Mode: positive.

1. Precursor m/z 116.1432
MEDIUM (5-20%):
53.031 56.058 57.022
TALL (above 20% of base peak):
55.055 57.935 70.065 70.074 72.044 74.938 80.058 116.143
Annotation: No confident match or formula. It comes off at 725 s.

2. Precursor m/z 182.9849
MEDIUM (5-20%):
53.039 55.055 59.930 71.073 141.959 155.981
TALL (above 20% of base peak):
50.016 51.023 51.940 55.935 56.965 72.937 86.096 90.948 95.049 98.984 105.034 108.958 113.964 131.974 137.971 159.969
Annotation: Likely inorganic or metal-containing ion. Confidence 0.80. It comes off at 734 s.

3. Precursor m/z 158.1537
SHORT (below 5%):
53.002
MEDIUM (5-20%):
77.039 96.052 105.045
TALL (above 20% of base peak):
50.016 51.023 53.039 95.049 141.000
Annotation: Unknown. It comes off at 734 s.

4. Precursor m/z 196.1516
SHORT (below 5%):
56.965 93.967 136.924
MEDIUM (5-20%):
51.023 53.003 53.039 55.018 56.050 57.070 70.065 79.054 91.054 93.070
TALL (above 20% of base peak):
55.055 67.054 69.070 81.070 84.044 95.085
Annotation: Best ion formula, uncertain: C12H20NO+. What was isolated is the M+2 isotope of that ion. Confidence 0.52. It comes off at 727 s.

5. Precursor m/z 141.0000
SHORT (below 5%):
53.002 [C3HO+ (C3H4OS lost)] 67.935 90.948 96.053 113.964 116.972 118.967
MEDIUM (5-20%):
55.935 56.942 57.935 59.931 72.937 77.039 [C6H5+ (O2S lost)]
TALL (above 20% of base peak):
50.016 [C4H2+•] 51.023 [C4H3+ (C2H2O2S lost)] 53.039 [C4H5+ (C2O2S lost)] 95.049 105.045
Annotation: Composition C6H5O2S+; not identified further. Class: Benzene and substituted derivatives. Confidence 1.00. It comes off at 729 s.

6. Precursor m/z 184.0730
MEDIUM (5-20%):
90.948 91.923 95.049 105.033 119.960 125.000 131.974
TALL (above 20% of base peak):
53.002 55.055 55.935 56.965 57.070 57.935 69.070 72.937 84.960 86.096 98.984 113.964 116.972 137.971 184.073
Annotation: Best ion formula, uncertain: C5H15NO4P+. It comes off at 731 s.

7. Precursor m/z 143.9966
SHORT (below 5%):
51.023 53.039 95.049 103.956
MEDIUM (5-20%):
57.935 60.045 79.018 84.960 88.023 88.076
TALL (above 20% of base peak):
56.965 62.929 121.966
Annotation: Likely inorganic or metal-containing ion. Confidence 0.80. It comes off at 730 s.

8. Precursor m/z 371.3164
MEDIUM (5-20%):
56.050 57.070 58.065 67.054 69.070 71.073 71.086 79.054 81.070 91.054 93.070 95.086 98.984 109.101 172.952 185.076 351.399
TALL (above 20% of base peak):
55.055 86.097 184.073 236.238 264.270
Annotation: Candidate ion formulas, none certain: C23H39N4+ (score 0.23, explains 88%). Small ions: 109.101 C8H13+, 95.086 C7H11+, 93.070 C7H9+, 91.054 C7H7+, 86.097 C5H12N+, 81.070 C6H9+, 79.054 C6H7+, 71.086 C5H11+, 69.070 C5H9+, 67.054 C5H7+, 58.065 C3H8N+, 57.070 C4H9+, 56.050 C3H6N+, 55.055 C4H7+. It comes off at 729 s.

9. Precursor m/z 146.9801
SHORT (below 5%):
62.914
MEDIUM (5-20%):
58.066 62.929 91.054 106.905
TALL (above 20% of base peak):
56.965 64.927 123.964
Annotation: Likely inorganic or metal-containing ion. Confidence 0.80. It comes off at 732 s.

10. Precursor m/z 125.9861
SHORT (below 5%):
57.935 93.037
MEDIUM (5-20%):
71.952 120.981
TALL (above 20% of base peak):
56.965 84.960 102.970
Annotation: Likely inorganic or metal-containing ion. Confidence 0.80. It comes off at 729 s.

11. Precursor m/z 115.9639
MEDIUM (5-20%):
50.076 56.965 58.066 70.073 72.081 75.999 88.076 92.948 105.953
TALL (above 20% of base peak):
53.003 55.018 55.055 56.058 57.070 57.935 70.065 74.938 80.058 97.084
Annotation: Reads as nickel adduct ion (NiC2H4NO+). Confidence 0.51. It comes off at 731 s.

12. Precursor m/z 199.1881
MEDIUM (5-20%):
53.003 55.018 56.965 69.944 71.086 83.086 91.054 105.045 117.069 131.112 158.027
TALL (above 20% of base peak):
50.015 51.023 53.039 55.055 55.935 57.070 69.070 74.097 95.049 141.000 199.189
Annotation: C12H24NO+; most likely C12H23NO as [M+H]+. No structure assigned. What was isolated is the M+1 isotope of that ion. Confidence 0.92. It comes off at 732 s.

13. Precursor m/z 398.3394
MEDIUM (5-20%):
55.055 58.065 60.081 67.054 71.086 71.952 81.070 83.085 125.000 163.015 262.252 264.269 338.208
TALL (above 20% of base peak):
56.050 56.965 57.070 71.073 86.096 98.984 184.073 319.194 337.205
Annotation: Small ions: 86.096 C5H12N+, 83.085 C6H11+, 81.070 C6H9+, 71.086 C5H11+, 67.054 C5H7+, 60.081 C3H10N+, 58.065 C3H8N+, 57.070 C4H9+, 56.050 C3H6N+, 55.055 C4H7+. It comes off at 729 s.

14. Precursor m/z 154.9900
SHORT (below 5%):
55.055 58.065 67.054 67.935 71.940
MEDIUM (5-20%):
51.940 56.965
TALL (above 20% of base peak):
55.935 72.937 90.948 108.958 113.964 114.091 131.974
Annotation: Likely inorganic or metal-containing ion. Confidence 0.80. It comes off at 730 s.

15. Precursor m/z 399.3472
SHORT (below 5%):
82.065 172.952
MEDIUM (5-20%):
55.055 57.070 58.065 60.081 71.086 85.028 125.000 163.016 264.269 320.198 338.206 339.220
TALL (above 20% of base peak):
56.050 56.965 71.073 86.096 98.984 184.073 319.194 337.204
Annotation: Small ions: 86.096 C5H12N+, 85.028 C4H5O2+, 71.086 C5H11+, 60.081 C3H10N+, 58.065 C3H8N+, 57.070 C4H9+, 56.050 C3H6N+, 55.055 C4H7+. It comes off at 728 s.

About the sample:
Organism: Homo sapiens
Instrument: Q Exactive
Study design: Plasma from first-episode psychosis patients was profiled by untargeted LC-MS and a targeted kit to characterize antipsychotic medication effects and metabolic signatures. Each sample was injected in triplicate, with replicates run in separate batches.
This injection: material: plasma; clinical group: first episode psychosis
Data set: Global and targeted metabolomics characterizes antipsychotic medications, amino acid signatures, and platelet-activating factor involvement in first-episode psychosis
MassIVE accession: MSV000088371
